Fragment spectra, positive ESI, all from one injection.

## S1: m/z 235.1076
m/z: 53.970; Int: 3
m/z: 79.054; Int: 5 <C6H7+ loss of C6H8N2O3>
m/z: 81.070; Int: 5 <C6H9+ loss of C6H6N2O3>
m/z: 86.096; Int: 4
m/z: 91.054; Int: 5 <C7H7+ loss of C5H8N2O3>
m/z: 95.049; Int: 4 <C6H7O+ loss of C6H8N2O2>
m/z: 105.070; Int: 4 <C8H9+ loss of C4H6N2O3>
m/z: 107.085; Int: 5 <C8H11+ loss of C4H4N2O3>
m/z: 118.065; Int: 8 <C8H8N+ loss of C4H7NO3>
m/z: 133.100; Int: 4 <C10H13+ loss of C2H2N2O3>
m/z: 145.076; Int: 4 <C9H9N2+ loss of C3H6O3>
m/z: 147.092; Int: 26 <C9H11N2+ loss of C3H4O3>
m/z: 149.059; Int: 4 <C9H9O2+ loss of C3H6N2O>
m/z: 161.096; Int: 4 <C11H13O+ loss of CH2N2O2>
m/z: 161.108; Int: 5 <C10H13N2+ loss of C2H2O3>
m/z: 173.071; Int: 13 <C10H9N2O+ loss of C2H6O2>
m/z: 189.102; Int: 8 <C11H13N2O+ loss of CH2O2>
m/z: 189.127; Int: 6
m/z: 191.081; Int: 53 <C10H11N2O2+ loss of C2H4O>
m/z: 217.097; Int: 58 <C12H13N2O2+ loss of H2O>
m/z: 217.121; Int: 5
m/z: 235.108; Int: 100 <precursor>
Identity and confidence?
Tentatively 4-(2-hydroxyethyl)-6,7-dimethyl-1H-quinoxaline-2,3-dione, Cc1cc2[nH]c(=O)c(=O)n(CCO)c2cc1C (C12H14N2O3, [M+H]+). Estimated probability 0.57. Retention time: 4.6 min.
Possible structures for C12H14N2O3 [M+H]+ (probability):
  0.57 4-(2-hydroxyethyl)-6,7-dimethyl-1H-quinoxaline-2,3-dione, Cc1cc2[nH]c(=O)c(=O)n(CCO)c2cc1C
  0.43 something else

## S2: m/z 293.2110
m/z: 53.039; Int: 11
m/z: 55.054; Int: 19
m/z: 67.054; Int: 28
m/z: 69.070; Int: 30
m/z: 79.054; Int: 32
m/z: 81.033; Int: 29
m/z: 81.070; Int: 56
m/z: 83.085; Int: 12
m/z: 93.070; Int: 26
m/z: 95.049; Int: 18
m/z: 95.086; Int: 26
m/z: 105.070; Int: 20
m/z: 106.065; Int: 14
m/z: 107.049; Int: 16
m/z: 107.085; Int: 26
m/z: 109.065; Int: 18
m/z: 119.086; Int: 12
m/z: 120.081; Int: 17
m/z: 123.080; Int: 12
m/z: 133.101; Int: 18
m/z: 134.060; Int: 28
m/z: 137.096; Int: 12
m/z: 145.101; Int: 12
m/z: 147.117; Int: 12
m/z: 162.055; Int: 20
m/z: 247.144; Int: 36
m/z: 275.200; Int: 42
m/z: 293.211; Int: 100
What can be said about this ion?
Neutral losses: H2O to 275.200. Low-mass fragments fit 147.117 C11H15+, 145.101 C11H13+, 137.096 C9H13O+, 133.101 C10H13+, 123.080 C8H11O+, 119.086 C9H11+, 109.065 C7H9O+, 107.085 C8H11+, 107.049 C7H7O+, 105.070 C8H9+, 95.086 C7H11+, 95.049 C6H7O+, 93.070 C7H9+, 83.085 C6H11+, 81.070 C6H9+, 81.033 C5H5O+, 79.054 C6H7+, 69.070 C5H9+, 67.054 C5H7+, 55.054 C4H7+, 53.039 C4H5+. Retention time: 4.6 min.

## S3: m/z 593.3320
m/z: 136.076; Int: 15 <C8H10NO+>
m/z: 164.070; Int: 14 <C9H10NO2+>
m/z: 180.102; Int: 4 <C10H14NO2+>
m/z: 211.123; Int: 13 <C14H15N2+>
m/z: 212.131; Int: 8
m/z: 225.138; Int: 10 <C15H17N2+>
m/z: 269.128; Int: 5 <C16H17N2O2+>
m/z: 270.136; Int: 6
m/z: 271.144; Int: 7 <C16H19N2O2+>
m/z: 283.143; Int: 6 <C17H19N2O2+>
m/z: 285.160; Int: 28 <C17H21N2O2+>
m/z: 343.165; Int: 58 <C19H23N2O4+>
m/z: 344.172; Int: 100 <C19H24N2O4+•>
m/z: 345.172; Int: 9
m/z: 468.249; Int: 14 <C26H34N3O5+ loss of C7H11NO>
m/z: 469.255; Int: 8
m/z: 593.332; Int: 75 <precursor>
Annotation?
Likely formula C33H44N4O6 ([M+H]+, ion C33H45N4O6+). Likely class: Tetrapyrroles and derivatives. Estimated probability 0.74. Retention time: 4.8 min.
Possible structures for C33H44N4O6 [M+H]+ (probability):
  0.17 CCC1=C(C)C(CC2=NC(=Cc3[nH]c(CC4NC(=O)C(C)C4CC)c(C)c3CCC(=O)O)C(CCC(=O)O)=C2C)NC1=O (in silico)
  0.83 something else

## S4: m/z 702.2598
m/z: 70.065; Int: 7
m/z: 76.068; Int: 7
m/z: 109.029; Int: 21 <C6H5O2+>
m/z: 119.049; Int: 11 <C8H7O+>
m/z: 127.039; Int: 8 <C6H7O3+>
m/z: 147.044; Int: 100 <C9H7O2+>
m/z: 294.708; Int: 7
m/z: 313.767; Int: 7
m/z: 351.109; Int: 14 <C20H17NO5+•>
m/z: 413.483; Int: 8
m/z: 609.128; Int: 8
Best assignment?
Likely formula C31H40O17 ([M+NH4]+, ion C31H44NO17+). Estimated probability 0.71. Retention time: 4.8 min.

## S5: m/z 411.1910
m/z: 72.081; Int: 5 <C4H10N+>
m/z: 89.038; Int: 6 <C7H5+>
m/z: 89.107; Int: 4
m/z: 117.033; Int: 21 <C8H5O+>
m/z: 119.049; Int: 12 <C8H7O+>
m/z: 145.028; Int: 59 <C9H5O2+>
m/z: 147.044; Int: 57 <C9H7O2+ coumaroyl acylium>
m/z: 149.060; Int: 7 <C9H9O2+>
m/z: 177.055; Int: 100 <C10H9O3+ feruloyl acylium>
m/z: 218.118; Int: 4
m/z: 235.144; Int: 27 <C13H19N2O2+ loss of C10H8O3>
m/z: 265.154; Int: 23 <C14H21N2O3+ loss of C9H6O2>
m/z: 411.190; Int: 7 <precursor>
Identity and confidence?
Likely COc1cc(C=CC(=O)NCCCCNC(=O)C=Cc2ccc(O)cc2)ccc1O (C23H26N2O5, [M+H]+). Likely class: Cinnamic acids and derivatives. Estimated probability 0.73. Retention time: 4.7 min.
Possible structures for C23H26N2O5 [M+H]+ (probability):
  0.73 COc1cc(C=CC(=O)NCCCCNC(=O)C=Cc2ccc(O)cc2)ccc1O
  0.04 Coumaroyl feruloylputrescine, COc1cc(C=CC(=O)N(CCCCN)C(=O)C=Cc2ccc(O)cc2)ccc1O
  0.23 something else

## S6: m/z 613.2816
m/z: 81.070; Int: 7 <C6H9+>
m/z: 93.070; Int: 7 <C7H9+>
m/z: 95.086; Int: 9 <C7H11+>
m/z: 105.070; Int: 7 <C8H9+>
m/z: 107.085; Int: 8 <C8H11+>
m/z: 119.085; Int: 8 <C9H11+>
m/z: 126.022; Int: 60 <C2H8NO3S+>
m/z: 131.085; Int: 6 <C10H11+>
m/z: 133.101; Int: 8 <C10H13+>
m/z: 145.101; Int: 9 <C11H13+>
m/z: 157.101; Int: 9 <C12H13+>
m/z: 159.117; Int: 9 <C12H15+>
m/z: 183.116; Int: 6 <C14H15+>
m/z: 185.132; Int: 9 <C14H17+>
m/z: 199.148; Int: 10 <C15H19+>
m/z: 208.064; Int: 11 <C7H14NO4S+>
m/z: 209.132; Int: 18
m/z: 211.149; Int: 7 <C16H19+>
m/z: 213.164; Int: 10 <C16H21+>
m/z: 227.143; Int: 15 <C16H19O+>
m/z: 227.179; Int: 10 <C17H23+>
m/z: 241.194; Int: 5 <C18H25+>
m/z: 319.242; Int: 16
m/z: 337.252; Int: 38
m/z: 462.267; Int: 100
m/z: 480.277; Int: 48
m/z: 498.288; Int: 34
m/z: 516.299; Int: 13 <C26H46NO7S+ loss of H3NO3S>
What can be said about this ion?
Composition C26H49N2O10S2+; not identified further. Likely class: Steroids and steroid derivatives. Estimated probability 0.97. Retention time: 4.9 min.

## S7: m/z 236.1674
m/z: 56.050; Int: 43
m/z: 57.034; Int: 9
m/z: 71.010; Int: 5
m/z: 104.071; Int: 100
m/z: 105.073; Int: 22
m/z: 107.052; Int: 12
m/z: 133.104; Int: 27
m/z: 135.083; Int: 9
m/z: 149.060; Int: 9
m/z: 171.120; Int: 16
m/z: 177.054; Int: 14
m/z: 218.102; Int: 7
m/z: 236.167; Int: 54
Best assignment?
Tentative formulas, best first: C11H26NO2S+ (score 0.74, explains 72%). The first would be C11H25NO2S as [M+H]+. If C11H26NO2S+: assigned ions: 171.120 C10H19S+, 135.083 C6H15OS+, 133.104 C7H17S+, 107.052 C4H11OS+, 104.071 C4H10NO2+, 57.034 C3H5O+, 56.050 C3H6N+. Retention time: 4.7 min.

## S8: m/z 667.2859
m/z: 70.065; Int: 7 <C4H8N+>
m/z: 72.081; Int: 6 <C4H10N+>
m/z: 89.038; Int: 14 <C7H5+>
m/z: 91.054; Int: 4
m/z: 103.054; Int: 3
m/z: 106.041; Int: 6
m/z: 117.034; Int: 31 <C8H5O+>
m/z: 121.065; Int: 5 <C8H9O+>
m/z: 135.043; Int: 3
m/z: 145.028; Int: 75 <C9H5O2+>
m/z: 149.060; Int: 19 <C9H9O2+>
m/z: 167.069; Int: 6 <C9H11O3+>
m/z: 177.055; Int: 100 <C10H9O3+>
m/z: 201.054; Int: 11 <C12H9O3+>
m/z: 209.081; Int: 27 <C11H13O4+>
m/z: 210.088; Int: 4
m/z: 265.154; Int: 5 <C14H21N2O3+>
m/z: 355.116; Int: 4
m/z: 367.115; Int: 5
m/z: 491.238; Int: 5 <C25H35N2O8+ loss of C10H8O3>
What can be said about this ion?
Tentative composition C35H43N2O11+. Another ion of the same compound would help confirm this. Estimated probability 0.65. Retention time: 4.7 min.

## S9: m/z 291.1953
m/z: 55.054; Int: 17 <C4H7+>
m/z: 57.034; Int: 12 <C3H5O+>
m/z: 67.054; Int: 25 <C5H7+>
m/z: 69.070; Int: 11 <C5H9+>
m/z: 79.054; Int: 21 <C6H7+>
m/z: 81.070; Int: 30 <C6H9+>
m/z: 91.065; Int: 16
m/z: 93.070; Int: 25 <C7H9+ loss of C11H18O3>
m/z: 95.049; Int: 15 <C6H7O+ loss of C12H20O2>
m/z: 95.086; Int: 13 <C7H11+ loss of C11H16O3>
m/z: 105.070; Int: 21 <C8H9+ loss of C10H18O3>
m/z: 107.049; Int: 11 <C7H7O+ loss of C11H20O2>
m/z: 107.086; Int: 12 <C8H11+ loss of C10H16O3>
m/z: 109.064; Int: 20 <C7H9O+ loss of C11H18O2>
m/z: 117.070; Int: 11 <C9H9+ loss of C9H18O3>
m/z: 119.086; Int: 17 <C9H11+ loss of C9H16O3>
m/z: 121.065; Int: 15 <C8H9O+ loss of C10H18O2>
m/z: 121.101; Int: 11 <C9H13+ loss of C9H14O3>
m/z: 131.085; Int: 14 <C10H11+ loss of C8H16O3>
m/z: 135.081; Int: 19 <C9H11O+ loss of C9H16O2>
m/z: 145.101; Int: 16 <C11H13+ loss of C7H14O3>
m/z: 147.080; Int: 12 <C10H11O+ loss of C8H16O2>
m/z: 149.096; Int: 14 <C10H13O+ loss of C8H14O2>
m/z: 161.096; Int: 11 <C11H13O+ loss of C7H14O2>
m/z: 166.086; Int: 57
m/z: 177.054; Int: 17 <C10H9O3+ loss of C8H18>
m/z: 273.185; Int: 36 <C18H25O2+ loss of H2O>
m/z: 291.195; Int: 100 <precursor>
Identity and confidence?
Composition C18H27O3+; not identified further. Estimated probability 0.97. Retention time: 4.8 min.

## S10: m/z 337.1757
m/z: 67.054; Int: 3
m/z: 81.070; Int: 4
m/z: 93.070; Int: 3
m/z: 96.081; Int: 5 <C6H10N+>
m/z: 105.070; Int: 3
m/z: 124.076; Int: 22 <C7H10NO+>
m/z: 136.076; Int: 48 <C8H10NO+>
m/z: 164.071; Int: 100 <C9H10NO2+ loss of C8H15NO3>
m/z: 182.081; Int: 85 <C9H12NO3+ loss of C8H13NO2>
m/z: 319.227; Int: 4
What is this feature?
Tentative composition C17H25N2O5+. Another ion of the same compound would help confirm this. Estimated probability 0.90. Retention time: 4.6 min.

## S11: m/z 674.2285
m/z: 81.033; Int: 3
m/z: 109.028; Int: 11 <C6H5O2+>
m/z: 119.049; Int: 11 <C8H7O+>
m/z: 127.039; Int: 5 <C6H7O3+>
m/z: 147.044; Int: 100 <C9H7O2+>
m/z: 351.107; Int: 5 <C17H19O8+>
Annotation?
[M+NH4]+ of C29H36O17; a weak lead is CC(=O)OCC1OC(CO)(OC2OC(COC(C)=O)C(OC(C)=O)C(OC(C)=O)C2O)C(OC(=O)C=Cc2ccc(O)cc2)C1O or something close to it. Likely class: Carboxylic acids and derivatives. Estimated probability 0.53. Retention time: 4.8 min.

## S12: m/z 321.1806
m/z: 55.054; Int: 37 <C4H7+>
m/z: 58.065; Int: 86 <C3H8N+>
m/z: 81.070; Int: 14 <C6H9+>
m/z: 83.085; Int: 43 <C6H11+>
m/z: 93.070; Int: 13 <C7H9+>
m/z: 95.049; Int: 7 <C6H7O+>
m/z: 95.085; Int: 12 <C7H11+>
m/z: 105.070; Int: 6 <C8H9+>
m/z: 107.085; Int: 8 <C8H11+>
m/z: 108.081; Int: 100 <C7H10N+>
m/z: 109.065; Int: 10 <C7H9O+>
m/z: 109.101; Int: 7 <C8H13+>
m/z: 111.080; Int: 11 <C7H11O+>
m/z: 119.086; Int: 6 <C9H11+>
m/z: 123.117; Int: 8 <C9H15+ loss of C8H10N2O4>
m/z: 126.091; Int: 34 <C7H12NO+ loss of C10H13NO3>
m/z: 136.076; Int: 50 <C8H10NO+ loss of C9H15NO3>
m/z: 140.143; Int: 16 <C9H18N+ loss of C8H7NO4>
m/z: 150.091; Int: 71 <C9H12NO+ loss of C8H13NO3>
m/z: 168.102; Int: 69 <C9H14NO2+ loss of C8H11NO2>
m/z: 178.086; Int: 37 <C10H12NO2+ loss of C7H13NO2>
m/z: 196.097; Int: 25 <C10H14NO3+ loss of C7H11NO>
m/z: 275.174; Int: 24
m/z: 293.186; Int: 12 <C16H25N2O3+ loss of CO>
m/z: 300.278; Int: 33
m/z: 300.780; Int: 20
m/z: 303.170; Int: 39 <C17H23N2O3+ loss of H2O>
m/z: 321.179; Int: 11 <precursor>
Which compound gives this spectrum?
Likely formula C17H24N2O4 ([M+H]+, ion C17H25N2O4+). A better scan would help confirm this. Estimated probability 0.85. Retention time: 4.8 min.

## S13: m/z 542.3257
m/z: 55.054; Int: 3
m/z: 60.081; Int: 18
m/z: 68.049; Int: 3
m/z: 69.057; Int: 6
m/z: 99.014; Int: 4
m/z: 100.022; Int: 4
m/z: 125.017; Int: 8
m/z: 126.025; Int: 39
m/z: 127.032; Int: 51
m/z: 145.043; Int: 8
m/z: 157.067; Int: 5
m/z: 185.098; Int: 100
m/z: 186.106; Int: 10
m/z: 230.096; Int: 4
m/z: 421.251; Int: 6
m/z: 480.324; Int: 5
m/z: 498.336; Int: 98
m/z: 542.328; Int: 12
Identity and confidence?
Neutral losses: CO2 to 498.336. Low-mass fragments fit 60.081 C3H10N+. Retention time: 4.7 min.

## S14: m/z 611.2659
m/z: 55.055; Int: 7 <C4H7+>
m/z: 81.070; Int: 7 <C6H9+>
m/z: 93.070; Int: 6 <C7H9+>
m/z: 95.086; Int: 8 <C7H11+>
m/z: 119.086; Int: 7 <C9H11+>
m/z: 126.022; Int: 81 <C2H8NO3S+>
m/z: 145.101; Int: 6 <C11H13+>
m/z: 157.101; Int: 12 <C12H13+>
m/z: 169.101; Int: 8 <C13H13+>
m/z: 171.117; Int: 6 <C13H15+>
m/z: 183.117; Int: 14 <C14H15+>
m/z: 197.133; Int: 8 <C15H17+>
m/z: 199.148; Int: 11 <C15H19+>
m/z: 208.064; Int: 21 <C7H14NO4S+>
m/z: 209.132; Int: 13
m/z: 211.149; Int: 7 <C16H19+>
m/z: 225.163; Int: 7 <C17H21+>
m/z: 227.143; Int: 16 <C16H19O+>
m/z: 235.148; Int: 13
m/z: 253.159; Int: 12
m/z: 317.227; Int: 18
m/z: 335.237; Int: 56
m/z: 353.248; Int: 9 <C24H33O2+>
m/z: 460.252; Int: 52
m/z: 478.262; Int: 100
m/z: 496.272; Int: 28
m/z: 514.283; Int: 67 <C26H44NO7S+ loss of H3NO3S>
m/z: 531.308; Int: 20 <C26H47N2O7S+ loss of SO3>
Best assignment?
Likely formula C26H43NO10S2 ([M+NH4]+, ion C26H47N2O10S2+). Estimated probability 0.85. Retention time: 4.8 min.
Possible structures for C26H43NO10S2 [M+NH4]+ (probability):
  0.06 CC(CCC(=O)NCCS(=O)(=O)O)C1CCC2C3C(=O)CC4CC(OS(=O)(=O)O)CCC4(C)C3CC(O)C12C (in silico)
  0.04 CC(CCC(=O)NCCS(=O)(=O)O)C1CCC2C3C(OS(=O)(=O)O)CC4CC(=O)CCC4(C)C3CC(O)C12C (in silico)
  0.90 something else

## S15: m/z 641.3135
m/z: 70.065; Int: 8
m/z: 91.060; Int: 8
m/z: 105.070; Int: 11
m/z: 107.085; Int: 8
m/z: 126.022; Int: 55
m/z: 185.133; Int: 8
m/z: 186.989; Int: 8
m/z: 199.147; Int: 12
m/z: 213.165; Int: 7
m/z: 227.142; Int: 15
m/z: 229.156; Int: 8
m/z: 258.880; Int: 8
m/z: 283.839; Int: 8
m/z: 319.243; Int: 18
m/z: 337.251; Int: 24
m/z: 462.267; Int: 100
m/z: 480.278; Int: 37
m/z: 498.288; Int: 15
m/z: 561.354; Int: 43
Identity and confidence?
Low-mass fragments fit 107.085 C8H11+, 105.070 C8H9+, 70.065 C4H8N+. Retention time: 4.8 min.

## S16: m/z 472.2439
m/z: 108.044; Int: 7 <C6H6NO+>
m/z: 120.081; Int: 4 <C8H10N+>
m/z: 124.076; Int: 11 <C7H10NO+>
m/z: 138.091; Int: 6 <C8H12NO+>
m/z: 168.066; Int: 7 <C8H10NO3+>
m/z: 180.102; Int: 100 <C10H14NO2+>
m/z: 303.170; Int: 18 <C17H23N2O3+ loss of C8H11NO3>
m/z: 347.160; Int: 29 <C18H23N2O5+ loss of C7H11NO>
m/z: 472.244; Int: 6 <precursor>
Identity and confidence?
Tentative composition C25H34N3O6+. Another ion of the same compound would help confirm this. Estimated probability 0.84. Retention time: 4.9 min.

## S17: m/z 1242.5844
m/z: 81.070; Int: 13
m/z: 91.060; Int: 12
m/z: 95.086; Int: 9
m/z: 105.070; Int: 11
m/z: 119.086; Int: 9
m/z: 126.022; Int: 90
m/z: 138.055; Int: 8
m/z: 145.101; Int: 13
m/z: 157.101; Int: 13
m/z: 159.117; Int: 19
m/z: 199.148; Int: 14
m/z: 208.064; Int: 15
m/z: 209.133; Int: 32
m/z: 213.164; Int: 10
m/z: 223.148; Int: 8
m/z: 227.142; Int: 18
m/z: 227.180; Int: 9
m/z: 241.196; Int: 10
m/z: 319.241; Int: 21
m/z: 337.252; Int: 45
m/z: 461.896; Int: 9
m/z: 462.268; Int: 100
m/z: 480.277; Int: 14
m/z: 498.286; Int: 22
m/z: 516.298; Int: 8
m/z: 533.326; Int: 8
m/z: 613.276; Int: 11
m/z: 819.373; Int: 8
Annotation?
Low-mass fragments fit 159.117 C12H15+, 157.101 C12H13+, 145.101 C11H13+, 138.055 C7H8NO2+, 119.086 C9H11+, 105.070 C8H9+, 95.086 C7H11+, 81.070 C6H9+. Retention time: 4.9 min.

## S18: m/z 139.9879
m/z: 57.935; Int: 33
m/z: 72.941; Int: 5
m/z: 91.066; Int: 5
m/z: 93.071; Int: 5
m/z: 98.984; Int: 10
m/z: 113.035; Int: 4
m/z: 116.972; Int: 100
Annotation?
Reads as inorganic or metal-containing ion. Estimated probability 0.80. Retention time: 4.7 min.

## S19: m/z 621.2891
m/z: 124.076; Int: 29 <C7H10NO+>
m/z: 136.076; Int: 50 <C8H10NO+>
m/z: 140.071; Int: 18 <C7H10NO2+>
m/z: 148.076; Int: 28 <C9H10NO+>
m/z: 164.071; Int: 84 <C9H10NO2+>
m/z: 166.086; Int: 68 <C9H12NO2+>
m/z: 239.118; Int: 17 <C15H15N2O+>
m/z: 251.117; Int: 13 <C16H15N2O+>
m/z: 265.133; Int: 23 <C17H17N2O+>
m/z: 279.112; Int: 38 <C17H15N2O2+>
m/z: 293.128; Int: 14 <C18H17N2O2+>
m/z: 297.123; Int: 28 <C17H17N2O3+>
m/z: 307.164; Int: 14 <C16H23N2O4+>
m/z: 309.123; Int: 17 <C18H17N2O3+>
m/z: 311.139; Int: 96 <C18H19N2O3+>
m/z: 312.146; Int: 17 <C18H20N2O3+•>
m/z: 313.155; Int: 28 <C18H21N2O3+>
m/z: 337.117; Int: 22 <C19H17N2O4+>
m/z: 338.125; Int: 12 <C19H18N2O4+•>
m/z: 339.133; Int: 24 <C19H19N2O4+>
m/z: 373.176; Int: 23 <C20H25N2O5+>
m/z: 436.223; Int: 100 <C25H30N3O4+ loss of C8H11NO4>
m/z: 452.216; Int: 28 <C25H30N3O5+ loss of C8H11NO3>
m/z: 462.203; Int: 16 <C26H28N3O5+ loss of C7H13NO3>
m/z: 478.196; Int: 14 <C26H28N3O6+ loss of C7H13NO2>
m/z: 577.303; Int: 18 <C32H41N4O6+ loss of CO2>
m/z: 589.298; Int: 16
m/z: 603.281; Int: 57 <C33H39N4O7+ loss of H2O>
Annotation?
Likely formula C33H40N4O8 ([M+H]+, ion C33H41N4O8+). Estimated probability 0.71. Retention time: 4.8 min.

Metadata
Organism: Mus musculus
Mass spectrometer: Q Exactive
Sample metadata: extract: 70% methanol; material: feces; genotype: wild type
Dataset: BAAT knockout mouse metabolome
